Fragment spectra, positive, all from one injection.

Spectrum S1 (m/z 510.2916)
153.1275; 999 = C10H17O+ / 510.2915; 202 = C23H44NO11+ (precursor) / 151.1119; 145 = C10H15O+ / 85.0289; 84 = C4H5O2+ / 145.0502; 76 = C6H9O4+ / 135.1165; 75 = C10H15+ / 255.9334; 53 / 91.0672; 50
Interpretation: Tentative composition C23H44NO11+. Retention time: 4.5 min.

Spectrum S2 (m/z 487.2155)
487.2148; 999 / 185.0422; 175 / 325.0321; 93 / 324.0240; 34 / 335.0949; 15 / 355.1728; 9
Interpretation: Tentative composition C23H35O11+. A better scan would help confirm this. Retention time: 4.5 min.

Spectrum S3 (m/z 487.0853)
487.0852; 999 = C21H20NaO12+ (precursor) / 185.0422; 145 = C6H10NaO5+ / 325.0320; 94 = C15H10NaO7+ / 324.0239; 19 = C15H9NaO7+•
Interpretation: [M+Na]+ of C21H20O12; a weak lead is Hyperoside, O=c1c(OC2OC(CO)C(O)C(O)C2O)c(-c2ccc(O)c(O)c2)oc2cc(O)cc(O)c12 or something close to it. Retention time: 4.5 min.
Possible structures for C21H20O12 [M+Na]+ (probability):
- Hyperoside, O=c1c(OC2OC(CO)C(O)C(O)C2O)c(-c2ccc(O)c(O)c2)oc2cc(O)cc(O)c12: 65%
- Isoquercitroside, O=c1c(OC2OC(C(O)CO)C(O)C2O)c(-c2ccc(O)c(O)c2)oc2cc(O)cc(O)c12: 8%
- other: 27%

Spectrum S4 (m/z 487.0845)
487.0853; 999 = C21H20NaO12+ (precursor) / 185.0423; 248 = C6H10NaO5+ / 325.0321; 148 = C15H10NaO7+ / 324.0242; 48 = C15H9NaO7+•
Interpretation: [M+Na]+ of C21H20O12; a weak lead is Hyperoside, O=c1c(OC2OC(CO)C(O)C(O)C2O)c(-c2ccc(O)c(O)c2)oc2cc(O)cc(O)c12 or something close to it. Retention time: 4.5 min.
Possible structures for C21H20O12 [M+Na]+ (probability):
- Hyperoside, O=c1c(OC2OC(CO)C(O)C(O)C2O)c(-c2ccc(O)c(O)c2)oc2cc(O)cc(O)c12: 65%
- Isoquercitroside, O=c1c(OC2OC(C(O)CO)C(O)C2O)c(-c2ccc(O)c(O)c2)oc2cc(O)cc(O)c12: 8%
- other: 27%

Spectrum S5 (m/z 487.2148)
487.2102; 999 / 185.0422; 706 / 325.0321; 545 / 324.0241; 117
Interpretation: Tentative composition C23H35O11+. A better scan would help confirm this. Retention time: 4.5 min.

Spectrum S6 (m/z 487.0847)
487.0851; 999 = C21H20NaO12+ (precursor) / 185.0422; 213 = C6H10NaO5+ / 325.0320; 178 = C15H10NaO7+ / 324.0241; 58 = C15H9NaO7+•
Interpretation: [M+Na]+ of C21H20O12; a weak lead is Hyperoside, O=c1c(OC2OC(CO)C(O)C(O)C2O)c(-c2ccc(O)c(O)c2)oc2cc(O)cc(O)c12 or something close to it. Retention time: 4.5 min.
Possible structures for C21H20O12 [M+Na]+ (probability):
- Hyperoside, O=c1c(OC2OC(CO)C(O)C(O)C2O)c(-c2ccc(O)c(O)c2)oc2cc(O)cc(O)c12: 65%
- Isoquercitroside, O=c1c(OC2OC(C(O)CO)C(O)C2O)c(-c2ccc(O)c(O)c2)oc2cc(O)cc(O)c12: 8%
- other: 27%

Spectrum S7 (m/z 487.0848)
487.0852; 999 = C21H20NaO12+ (precursor) / 185.0422; 227 = C6H10NaO5+ / 325.0321; 180 = C15H10NaO7+ / 324.0249; 54 = C15H9NaO7+•
Interpretation: [M+Na]+ of C21H20O12; a weak lead is Hyperoside, O=c1c(OC2OC(CO)C(O)C(O)C2O)c(-c2ccc(O)c(O)c2)oc2cc(O)cc(O)c12 or something close to it. Class: Flavonoids. Retention time: 4.5 min.
Possible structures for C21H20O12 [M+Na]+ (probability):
- Hyperoside, O=c1c(OC2OC(CO)C(O)C(O)C2O)c(-c2ccc(O)c(O)c2)oc2cc(O)cc(O)c12: 65%
- Isoquercitroside, O=c1c(OC2OC(C(O)CO)C(O)C2O)c(-c2ccc(O)c(O)c2)oc2cc(O)cc(O)c12: 8%
- other: 27%

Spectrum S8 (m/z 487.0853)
487.0853; 999 = C21H20NaO12+ (precursor) / 185.0422; 235 = C6H10NaO5+ / 325.0320; 155 = C15H10NaO7+ / 324.0249; 43 = C15H9NaO7+• / 123.0442; 13 = C7H7O2+ / 377.1022; 12
Interpretation: [M+Na]+ of C21H20O12; a weak lead is Hyperoside, O=c1c(OC2OC(CO)C(O)C(O)C2O)c(-c2ccc(O)c(O)c2)oc2cc(O)cc(O)c12 or something close to it. Class: Flavonoids. Retention time: 4.6 min.
Possible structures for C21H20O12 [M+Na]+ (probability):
- Hyperoside, O=c1c(OC2OC(CO)C(O)C(O)C2O)c(-c2ccc(O)c(O)c2)oc2cc(O)cc(O)c12: 65%
- Isoquercitroside, O=c1c(OC2OC(C(O)CO)C(O)C2O)c(-c2ccc(O)c(O)c2)oc2cc(O)cc(O)c12: 8%
- other: 27%

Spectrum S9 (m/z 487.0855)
487.0853; 999 = C21H20NaO12+ (precursor) / 185.0423; 240 = C6H10NaO5+ / 325.0323; 142 = C15H10NaO7+ / 324.0244; 45 = C15H9NaO7+• / 377.1019; 22 / 123.0444; 17 = C7H7O2+ / 231.0659; 12 = C13H11O4+ / 267.0647; 12 = C16H11O4+
325.0706; 10 = C18H13O6+
Interpretation: [M+Na]+ of C21H20O12; a weak lead is Hyperoside, O=c1c(OC2OC(CO)C(O)C(O)C2O)c(-c2ccc(O)c(O)c2)oc2cc(O)cc(O)c12 or something close to it. Retention time: 4.6 min.
Possible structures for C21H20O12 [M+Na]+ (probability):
- Hyperoside, O=c1c(OC2OC(CO)C(O)C(O)C2O)c(-c2ccc(O)c(O)c2)oc2cc(O)cc(O)c12: 64%
- Isoquercitroside, O=c1c(OC2OC(C(O)CO)C(O)C2O)c(-c2ccc(O)c(O)c2)oc2cc(O)cc(O)c12: 8%
- other: 28%

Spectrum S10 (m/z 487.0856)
487.0853; 999 = C21H20NaO12+ (precursor) / 185.0423; 226 = C6H10NaO5+ / 325.0324; 156 = C15H10NaO7+ / 324.0243; 48 = C15H9NaO7+• / 377.1031; 27 / 123.0443; 25 = C7H7O2+ / 231.0655; 15 = C13H11O4+ / 255.0652; 10 = C15H11O4+
Interpretation: [M+Na]+ of C21H20O12; a weak lead is Hyperoside, O=c1c(OC2OC(CO)C(O)C(O)C2O)c(-c2ccc(O)c(O)c2)oc2cc(O)cc(O)c12 or something close to it. Retention time: 4.6 min.
Possible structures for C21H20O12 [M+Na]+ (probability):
- Hyperoside, O=c1c(OC2OC(CO)C(O)C(O)C2O)c(-c2ccc(O)c(O)c2)oc2cc(O)cc(O)c12: 63%
- Isoquercitroside, O=c1c(OC2OC(C(O)CO)C(O)C2O)c(-c2ccc(O)c(O)c2)oc2cc(O)cc(O)c12: 8%
- other: 29%

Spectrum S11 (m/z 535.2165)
535.2150; 999 = C25H36NaO11+ (precursor) / 205.0477; 126 = C9H10NaO4+ / 293.0995; 116 = C13H18NaO6+ / 307.1147; 102 = C14H20NaO6+ / 234.0860; 66 = C11H15NaO4+• / 333.6739; 37 / 505.2038; 26 = C24H34NaO10+ (CH2O lost) / 247.0942; 25 = C12H16NaO4+
494.0956; 24 / 439.0048; 17 / 230.2411; 17 / 463.4987; 16 / 237.8026; 16 / 210.1889; 15
Interpretation: [M+Na]+ of C25H36O11; best candidate, uncertain: COc1cc(C(O)C(CO)Oc2c(OC)cc(CCCO)cc2OC)cc(OC)c1OC(CO)CO. Retention time: 4.6 min.
Possible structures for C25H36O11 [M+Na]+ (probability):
- COc1cc(C(O)C(CO)Oc2c(OC)cc(CCCO)cc2OC)cc(OC)c1OC(CO)CO: 69%
- other: 31%

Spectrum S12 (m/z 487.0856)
487.0855; 999 = C21H20NaO12+ (precursor) / 185.0423; 220 = C6H10NaO5+ / 325.0324; 157 = C15H10NaO7+ / 324.0238; 53 = C15H9NaO7+• / 123.0444; 48 = C7H7O2+ / 377.0991; 36 / 231.0658; 24 = C13H11O4+ / 255.0656; 17 = C15H11O4+
265.1067; 11 = C14H17O5+ / 243.0650; 9 = C14H11O4+ / 325.0708; 9 = C18H13O6+
Interpretation: [M+Na]+ of C21H20O12; a weak lead is Hyperoside, O=c1c(OC2OC(CO)C(O)C(O)C2O)c(-c2ccc(O)c(O)c2)oc2cc(O)cc(O)c12 or something close to it. Class: Flavonoids. Retention time: 4.6 min.
Possible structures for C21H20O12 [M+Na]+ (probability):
- Hyperoside, O=c1c(OC2OC(CO)C(O)C(O)C2O)c(-c2ccc(O)c(O)c2)oc2cc(O)cc(O)c12: 63%
- Isoquercitroside, O=c1c(OC2OC(C(O)CO)C(O)C2O)c(-c2ccc(O)c(O)c2)oc2cc(O)cc(O)c12: 8%
- other: 29%

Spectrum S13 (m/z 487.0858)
487.0854; 999 = C21H20NaO12+ (precursor) / 185.0424; 277 = C6H10NaO5+ / 325.0321; 173 = C15H10NaO7+ / 324.0247; 54 = C15H9NaO7+• / 377.1020; 42 / 123.0440; 41 = C7H7O2+ / 231.0651; 37 = C13H11O4+ / 255.0654; 28 = C15H11O4+
363.0852; 25 = C19H16NaO6+ / 137.0233; 18 = C7H5O3+ / 359.0917; 17 / 364.0972; 17 / 375.3095; 13 / 85.0288; 12 = C4H5O2+
Interpretation: [M+Na]+ of C21H20O12; a weak lead is Hyperoside, O=c1c(OC2OC(CO)C(O)C(O)C2O)c(-c2ccc(O)c(O)c2)oc2cc(O)cc(O)c12 or something close to it. Class: Flavonoids. Retention time: 4.6 min.
Possible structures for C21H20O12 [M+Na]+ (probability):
- Hyperoside, O=c1c(OC2OC(CO)C(O)C(O)C2O)c(-c2ccc(O)c(O)c2)oc2cc(O)cc(O)c12: 62%
- Isoquercitroside, O=c1c(OC2OC(C(O)CO)C(O)C2O)c(-c2ccc(O)c(O)c2)oc2cc(O)cc(O)c12: 8%
- other: 30%

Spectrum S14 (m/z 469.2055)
263.1620; 999 = C14H24NaO3+ / 307.1517; 272 = C15H24NaO5+ / 469.2007; 216 = C21H34NaO10+ (precursor)
Interpretation: C21H34NaO10+; most likely C21H34O10 as [M+Na]+. No structure assigned. A better scan would help confirm this. Retention time: 4.7 min.

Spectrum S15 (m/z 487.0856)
487.0853; 999 = C21H20NaO12+ (precursor) / 185.0423; 217 = C6H10NaO5+ / 325.0324; 139 = C15H10NaO7+ / 324.0247; 48 = C15H9NaO7+• / 377.1042; 48 / 123.0443; 42 = C7H7O2+ / 231.0658; 29 = C13H11O4+ / 363.0876; 24
255.0646; 23 = C15H11O4+ / 325.1106; 17 / 437.7803; 14 / 446.1307; 13 / 345.0748; 12 = C19H14NaO5+ / 340.8056; 11
Interpretation: [M+Na]+ of C21H20O12; a weak lead is Hyperoside, O=c1c(OC2OC(CO)C(O)C(O)C2O)c(-c2ccc(O)c(O)c2)oc2cc(O)cc(O)c12 or something close to it. Retention time: 4.7 min.
Possible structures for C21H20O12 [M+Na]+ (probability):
- Hyperoside, O=c1c(OC2OC(CO)C(O)C(O)C2O)c(-c2ccc(O)c(O)c2)oc2cc(O)cc(O)c12: 61%
- Isoquercitroside, O=c1c(OC2OC(C(O)CO)C(O)C2O)c(-c2ccc(O)c(O)c2)oc2cc(O)cc(O)c12: 8%
- other: 31%

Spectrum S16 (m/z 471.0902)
471.0903; 999 = C21H20NaO11+ (precursor) / 185.0422; 231 = C6H10NaO5+ / 309.0372; 134 = C15H10NaO6+ / 308.0295; 52 = C15H9NaO6+• / 357.1508; 12
Interpretation: [M+Na]+ of C21H20O11; probably Kaempferol-3-O-glucoside, O=c1c(OC2OC(CO)C(O)C(O)C2O)c(-c2ccc(O)cc2)oc2cc(O)cc(O)c12 or a near isomer. Retention time: 4.7 min.
Possible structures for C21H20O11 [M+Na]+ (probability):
- Kaempferol-3-O-glucoside, O=c1c(OC2OC(CO)C(O)C(O)C2O)c(-c2ccc(O)cc2)oc2cc(O)cc(O)c12: 81%
- kaempferol 3-O-glucofuranoside, O=c1c(OC2OC(C(O)CO)C(O)C2O)c(-c2ccc(O)cc2)oc2cc(O)cc(O)c12: 4%
- other: 15%

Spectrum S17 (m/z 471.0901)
471.0904; 999 = C21H20NaO11+ (precursor) / 185.0423; 243 = C6H10NaO5+ / 309.0373; 137 = C15H10NaO6+ / 308.0296; 51 = C15H9NaO6+• / 357.1521; 28
Interpretation: [M+Na]+ of C21H20O11; a weak lead is Kaempferol-3-O-glucoside, O=c1c(OC2OC(CO)C(O)C(O)C2O)c(-c2ccc(O)cc2)oc2cc(O)cc(O)c12 or something close to it. Retention time: 4.7 min.
Possible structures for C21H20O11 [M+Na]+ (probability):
- Kaempferol-3-O-glucoside, O=c1c(OC2OC(CO)C(O)C(O)C2O)c(-c2ccc(O)cc2)oc2cc(O)cc(O)c12: 65%
- kaempferol 3-O-glucofuranoside, O=c1c(OC2OC(C(O)CO)C(O)C2O)c(-c2ccc(O)cc2)oc2cc(O)cc(O)c12: 5%
- other: 30%

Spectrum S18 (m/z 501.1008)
501.1011; 999 = C22H22NaO12+ (precursor) / 339.0478; 197 = C16H12NaO7+ / 185.0426; 175 = C6H10NaO5+ / 338.0396; 78 = C16H11NaO7+• / 455.1949; 41 / 236.2095; 18 / 214.1465; 16 / 418.8634; 15
Interpretation: [M+Na]+ of C22H22O12; a weak lead is Isorhamnetin-3-O-glucoside, COc1cc(-c2oc3cc(O)cc(O)c3c(=O)c2OC2OC(CO)C(O)C(O)C2O)ccc1O or something close to it. Retention time: 4.8 min.
Possible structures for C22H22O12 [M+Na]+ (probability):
- Isorhamnetin-3-O-glucoside, COc1cc(-c2oc3cc(O)cc(O)c3c(=O)c2OC2OC(CO)C(O)C(O)C2O)ccc1O: 64%
- Rhamnetin 3-galactoside, COc1cc(O)c2c(=O)c(OC3OC(CO)C(O)C(O)C3O)c(-c3ccc(O)c(O)c3)oc2c1: 20%
- other: 16%

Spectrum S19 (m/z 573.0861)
573.0858; 999 = C24H22NaO15+ (precursor) / 271.0425; 358 = C9H12NaO8+ / 325.0305; 169 = C15H10NaO7+ / 227.0533; 129 = C8H12NaO6+ / 529.0972; 111 = C23H22NaO13+ (CO2 lost) / 324.0228; 78 = C15H9NaO7+• / 487.0862; 76 = C21H20NaO12+ (C3H2O3 lost) / 403.4928; 36
122.8875; 31 / 163.1618; 30 / 361.7578; 30 / 85.9698; 25
Interpretation: [M+Na]+ of C24H22O15; a weak lead is Quercetin 3-O-malonylglucoside, O=C(O)CC(=O)OCC1OC(Oc2c(-c3ccc(O)c(O)c3)oc3cc(O)cc(O)c3c2=O)C(O)C(O)C1O or something close to it. Class: Flavonoids. Retention time: 4.8 min.
Possible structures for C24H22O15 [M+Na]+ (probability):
- Quercetin 3-O-malonylglucoside, O=C(O)CC(=O)OCC1OC(Oc2c(-c3ccc(O)c(O)c3)oc3cc(O)cc(O)c3c2=O)C(O)C(O)C1O: 55%
- O=C(O)CC(=O)OC1C(O)C(CO)OC(Oc2c(-c3ccc(O)c(O)c3)oc3cc(O)cc(O)c3c2=O)C1O: 7%
- O=C(O)CC(=O)OC1C(Oc2c(-c3ccc(O)c(O)c3)oc3cc(O)cc(O)c3c2=O)OC(CO)C(O)C1O: 5%
- other: 33%

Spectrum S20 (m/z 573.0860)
573.0856; 999 = C24H22NaO15+ (precursor) / 271.0424; 333 = C9H12NaO8+ / 325.0321; 219 = C15H10NaO7+ / 529.0952; 179 = C23H22NaO13+ (CO2 lost) / 227.0528; 141 = C8H12NaO6+ / 324.0232; 93 = C15H9NaO7+• / 487.0839; 78 = C21H20NaO12+ (C3H2O3 lost) / 298.1596; 52
94.0913; 42 / 109.9327; 37 / 163.1971; 36 / 190.9713; 35 / 104.9979; 32
Interpretation: [M+Na]+ of C24H22O15; a weak lead is Quercetin 3-O-malonylglucoside, O=C(O)CC(=O)OCC1OC(Oc2c(-c3ccc(O)c(O)c3)oc3cc(O)cc(O)c3c2=O)C(O)C(O)C1O or something close to it. Class: Flavonoids. Retention time: 4.8 min.
Possible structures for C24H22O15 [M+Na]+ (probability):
- Quercetin 3-O-malonylglucoside, O=C(O)CC(=O)OCC1OC(Oc2c(-c3ccc(O)c(O)c3)oc3cc(O)cc(O)c3c2=O)C(O)C(O)C1O: 54%
- O=C(O)CC(=O)OC1C(O)C(CO)OC(Oc2c(-c3ccc(O)c(O)c3)oc3cc(O)cc(O)c3c2=O)C1O: 7%
- O=C(O)CC(=O)OC1C(Oc2c(-c3ccc(O)c(O)c3)oc3cc(O)cc(O)c3c2=O)OC(CO)C(O)C1O: 5%
- other: 34%

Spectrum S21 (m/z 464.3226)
221.1900; 999 = C15H25O+ / 203.1798; 682 = C15H23+ / 288.0589; 512 / 135.1167; 282 = C10H15+ / 287.0555; 190 / 163.1481; 145 = C12H19+ / 127.1124; 120 = C8H15O+ / 464.3243; 117 = C23H46NO8+ (precursor)
119.0860; 116 = C9H11+ / 109.1015; 107 = C8H13+ / 143.1073; 90 = C8H15O2+ / 81.0706; 87 = C6H9+ / 147.1163; 85 = C11H15+ / 161.1318; 81 = C12H17+
Interpretation: Tentative composition C23H46NO8+. Retention time: 4.9 min.

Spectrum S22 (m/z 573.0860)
573.0851; 999 = C24H22NaO15+ (precursor) / 271.0427; 418 = C9H12NaO8+ / 325.0294; 308 / 529.0957; 214 = C23H22NaO13+ (CO2 lost) / 227.0532; 138 = C8H12NaO6+ / 333.7187; 129 / 333.6842; 113 / 487.0835; 109 = C21H20NaO12+ (C3H2O3 lost)
324.0226; 73
Interpretation: [M+Na]+ of C24H22O15; a weak lead is Quercetin 3-O-malonylglucoside, O=C(O)CC(=O)OCC1OC(Oc2c(-c3ccc(O)c(O)c3)oc3cc(O)cc(O)c3c2=O)C(O)C(O)C1O or something close to it. Retention time: 4.9 min.
Possible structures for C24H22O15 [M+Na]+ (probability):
- Quercetin 3-O-malonylglucoside, O=C(O)CC(=O)OCC1OC(Oc2c(-c3ccc(O)c(O)c3)oc3cc(O)cc(O)c3c2=O)C(O)C(O)C1O: 55%
- O=C(O)CC(=O)OC1C(O)C(CO)OC(Oc2c(-c3ccc(O)c(O)c3)oc3cc(O)cc(O)c3c2=O)C1O: 7%
- O=C(O)CC(=O)OC1C(Oc2c(-c3ccc(O)c(O)c3)oc3cc(O)cc(O)c3c2=O)OC(CO)C(O)C1O: 5%
- other: 33%

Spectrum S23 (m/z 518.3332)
356.2798; 999 = C20H38NO4+ / 296.2588; 229 = C18H34NO2+ / 338.2692; 135 = C20H36NO3+ / 518.3328; 101 = C26H48NO9+ (precursor) / 278.2480; 94 = C18H32NO+
Interpretation: C26H48NO9+; most likely C26H47NO9 as [M+H]+. No structure assigned. Retention time: 4.9 min.

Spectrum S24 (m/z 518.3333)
356.2797; 999 = C20H38NO4+ / 296.2588; 207 = C18H34NO2+ / 338.2691; 165 = C20H36NO3+ / 518.3334; 111 = C26H48NO9+ (precursor) / 278.2481; 98 = C18H32NO+
Interpretation: C26H48NO9+; most likely C26H47NO9 as [M+H]+. No structure assigned. Retention time: 4.9 min.

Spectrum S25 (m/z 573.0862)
573.0859; 999 = C24H22NaO15+ (precursor) / 271.0425; 370 = C9H12NaO8+ / 325.0319; 236 = C15H10NaO7+ / 127.0004; 221 = C3H4NaO4+ / 529.0983; 94 = C23H22NaO13+ (CO2 lost) / 227.0528; 78 = C8H12NaO6+ / 167.0320; 78 = C6H8NaO4+ / 324.0255; 69
333.6927; 48 / 487.0862; 45 = C21H20NaO12+ (C3H2O3 lost) / 365.1606; 42 / 333.7261; 37 / 382.4113; 30 / 383.8057; 27
Interpretation: [M+Na]+ of C24H22O15; a weak lead is Quercetin 3-O-malonylglucoside, O=C(O)CC(=O)OCC1OC(Oc2c(-c3ccc(O)c(O)c3)oc3cc(O)cc(O)c3c2=O)C(O)C(O)C1O or something close to it. Retention time: 4.9 min.
Possible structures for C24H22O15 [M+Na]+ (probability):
- Quercetin 3-O-malonylglucoside, O=C(O)CC(=O)OCC1OC(Oc2c(-c3ccc(O)c(O)c3)oc3cc(O)cc(O)c3c2=O)C(O)C(O)C1O: 53%
- O=C(O)CC(=O)OC1C(O)C(CO)OC(Oc2c(-c3ccc(O)c(O)c3)oc3cc(O)cc(O)c3c2=O)C1O: 7%
- O=C(O)CC(=O)OC1C(Oc2c(-c3ccc(O)c(O)c3)oc3cc(O)cc(O)c3c2=O)OC(CO)C(O)C1O: 5%
- other: 35%

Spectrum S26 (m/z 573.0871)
573.0850; 999 = C24H22NaO15+ (precursor) / 271.0421; 307 = C9H12NaO8+ / 325.0320; 245 = C15H10NaO7+ / 127.0003; 161 = C3H4NaO4+ / 529.0942; 150 = C23H22NaO13+ (CO2 lost) / 227.0534; 115 = C8H12NaO6+ / 324.0233; 79 = C15H9NaO7+• / 487.0811; 62
538.8041; 57 / 511.0925; 55 / 295.3308; 54 / 208.8954; 51 / 278.8362; 48
Interpretation: [M+Na]+ of C24H22O15; a weak lead is Quercetin 3-O-malonylglucoside, O=C(O)CC(=O)OCC1OC(Oc2c(-c3ccc(O)c(O)c3)oc3cc(O)cc(O)c3c2=O)C(O)C(O)C1O or something close to it. Retention time: 5.0 min.
Possible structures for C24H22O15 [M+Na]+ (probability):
- Quercetin 3-O-malonylglucoside, O=C(O)CC(=O)OCC1OC(Oc2c(-c3ccc(O)c(O)c3)oc3cc(O)cc(O)c3c2=O)C(O)C(O)C1O: 53%
- O=C(O)CC(=O)OC1C(O)C(CO)OC(Oc2c(-c3ccc(O)c(O)c3)oc3cc(O)cc(O)c3c2=O)C1O: 7%
- O=C(O)CC(=O)OC1C(Oc2c(-c3ccc(O)c(O)c3)oc3cc(O)cc(O)c3c2=O)OC(CO)C(O)C1O: 5%
- other: 35%

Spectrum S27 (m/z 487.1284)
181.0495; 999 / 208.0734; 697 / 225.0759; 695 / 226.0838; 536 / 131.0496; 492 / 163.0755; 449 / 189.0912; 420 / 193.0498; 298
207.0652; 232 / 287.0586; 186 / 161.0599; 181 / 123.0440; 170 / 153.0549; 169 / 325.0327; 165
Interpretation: By mass alone: 153.0549 C8H9O3+. Candidate ion formulas, none certain: C22H23N4O7S+, score 0.10. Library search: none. Retention time: 5.0 min.

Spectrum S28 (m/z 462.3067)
219.1744; 999 = C15H23O+ / 143.1071; 611 = C8H15O2+ / 167.1431; 513 = C11H19O+ / 133.1014; 400 = C10H13+ / 237.1856; 241 = C15H25O2+ / 125.0961; 200 = C8H13O+ / 149.1325; 130 = C11H17+ / 201.1643; 123 = C15H21+
147.1171; 121 = C11H15+ / 71.0500; 97 = C4H7O+ / 81.0704; 88 = C6H9+ / 151.1121; 86 = C10H15O+ / 95.0861; 80 = C7H11+ / 145.1012; 76 = C11H13+
Interpretation: C23H44NO8+; most likely C23H40O8 as [M+NH4]+. No structure assigned. Retention time: 5.0 min.

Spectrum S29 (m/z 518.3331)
356.2797; 999 = C20H38NO4+ / 296.2587; 311 = C18H34NO2+ / 518.3340; 138 = C26H48NO9+ (precursor)
Interpretation: C26H48NO9+; most likely C26H47NO9 as [M+H]+. No structure assigned. Retention time: 5.0 min.

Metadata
Source: Hypericum kalmianum
MS platform: Orbitrap Fusion
Material: flower
Setting: botanical garden, adult live plants
Title: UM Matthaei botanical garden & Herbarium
Tags: Plant peptides
